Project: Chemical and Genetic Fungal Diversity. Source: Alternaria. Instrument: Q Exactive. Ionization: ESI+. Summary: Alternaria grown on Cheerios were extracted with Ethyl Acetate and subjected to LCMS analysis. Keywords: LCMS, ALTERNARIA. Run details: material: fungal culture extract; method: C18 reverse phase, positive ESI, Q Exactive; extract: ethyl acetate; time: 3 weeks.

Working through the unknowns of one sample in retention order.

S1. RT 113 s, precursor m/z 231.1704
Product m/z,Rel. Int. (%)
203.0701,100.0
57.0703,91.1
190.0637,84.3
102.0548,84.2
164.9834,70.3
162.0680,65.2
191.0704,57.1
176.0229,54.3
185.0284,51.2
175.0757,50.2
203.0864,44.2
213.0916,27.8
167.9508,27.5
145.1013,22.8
Ion formula probably C11H23N2O3+. A better scan would help confirm this.

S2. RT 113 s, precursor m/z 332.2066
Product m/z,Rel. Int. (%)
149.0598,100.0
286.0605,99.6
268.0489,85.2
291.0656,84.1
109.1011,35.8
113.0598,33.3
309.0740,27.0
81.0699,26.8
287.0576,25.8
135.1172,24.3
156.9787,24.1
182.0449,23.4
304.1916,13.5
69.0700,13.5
Ion formula probably C16H30NO6+. A better scan would help confirm this.

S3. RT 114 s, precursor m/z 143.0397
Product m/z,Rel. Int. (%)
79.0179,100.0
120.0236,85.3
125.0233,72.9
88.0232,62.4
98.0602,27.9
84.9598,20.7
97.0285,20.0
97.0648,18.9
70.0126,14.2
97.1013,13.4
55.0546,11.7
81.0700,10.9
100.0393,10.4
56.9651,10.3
By mass alone: 98.0602 C5H8NO+, 97.0648 C6H9O+, 81.0700 C6H9+. No formula scored well. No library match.

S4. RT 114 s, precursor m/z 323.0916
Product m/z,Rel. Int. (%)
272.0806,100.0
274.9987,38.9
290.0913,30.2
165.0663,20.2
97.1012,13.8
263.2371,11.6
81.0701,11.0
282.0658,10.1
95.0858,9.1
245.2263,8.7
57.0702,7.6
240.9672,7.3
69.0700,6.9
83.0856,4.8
By mass alone: 97.1012 C7H13+, 95.0858 C7H11+, 81.0701 C6H9+, 69.0700 C5H9+, 57.0702 C4H9+. No formula scored well. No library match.

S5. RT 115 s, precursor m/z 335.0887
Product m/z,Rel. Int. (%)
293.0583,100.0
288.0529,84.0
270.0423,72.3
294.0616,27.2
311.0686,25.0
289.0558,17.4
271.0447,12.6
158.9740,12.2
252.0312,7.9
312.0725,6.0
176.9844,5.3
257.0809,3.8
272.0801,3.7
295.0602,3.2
Likely calcium adduct ion: CaC11H21NO8+.

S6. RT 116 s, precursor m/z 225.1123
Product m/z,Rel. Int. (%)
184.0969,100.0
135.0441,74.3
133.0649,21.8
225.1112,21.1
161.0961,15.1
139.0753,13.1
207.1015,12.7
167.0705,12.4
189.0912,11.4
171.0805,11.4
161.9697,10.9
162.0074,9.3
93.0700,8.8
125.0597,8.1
C12H17O4+; most likely C12H16O4 as [M+H]+. No structure assigned.
Candidates for C12H16O4 [M+H]+, with the chance of each: 1-(1,3-Dihydro-4-hydroxy-1-isobenzofuran, CC(O)C(O)CC1OCc2c(O)cccc21: 6%; Vaccinol L, CC(O)C(O)CCc1cccc(O)c1C=O: 5%; none of these: 89%
Fragment ions: m/z 225.1112 C12H17O4+ (precursor); m/z 207.1015 C12H15O3+ loss of H2O; m/z 189.0912 C12H13O2+ loss of 2 H2O; m/z 171.0805 C12H11O+ loss of 3 H2O; m/z 167.0705 C9H11O3+ loss of C3H6O; m/z 161.0961 C11H13O+ loss of CH2O2 + H2O; m/z 139.0753 C8H11O2+ loss of C4H6O2; m/z 135.0441 C8H7O2+ loss of C4H10O2; m/z 133.0649 C9H9O+ loss of C3H8O3; m/z 125.0597 C7H9O2+ loss of C5H8O2; m/z 93.0700 C7H9+ loss of C5H8O4

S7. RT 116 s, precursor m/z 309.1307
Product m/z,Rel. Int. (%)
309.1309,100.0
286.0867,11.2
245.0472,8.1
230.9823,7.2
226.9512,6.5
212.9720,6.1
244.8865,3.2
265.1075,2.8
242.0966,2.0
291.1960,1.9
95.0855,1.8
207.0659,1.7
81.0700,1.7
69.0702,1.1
Ion formula C14H22NaO6+; adduct and structure open. A better scan would help confirm this.

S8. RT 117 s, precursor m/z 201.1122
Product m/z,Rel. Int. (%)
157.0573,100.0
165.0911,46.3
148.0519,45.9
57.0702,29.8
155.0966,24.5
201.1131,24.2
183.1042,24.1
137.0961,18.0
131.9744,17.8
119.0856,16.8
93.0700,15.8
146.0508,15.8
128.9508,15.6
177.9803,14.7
C10H17O4+; most likely C10H16O4 as [M+H]+. No structure assigned.
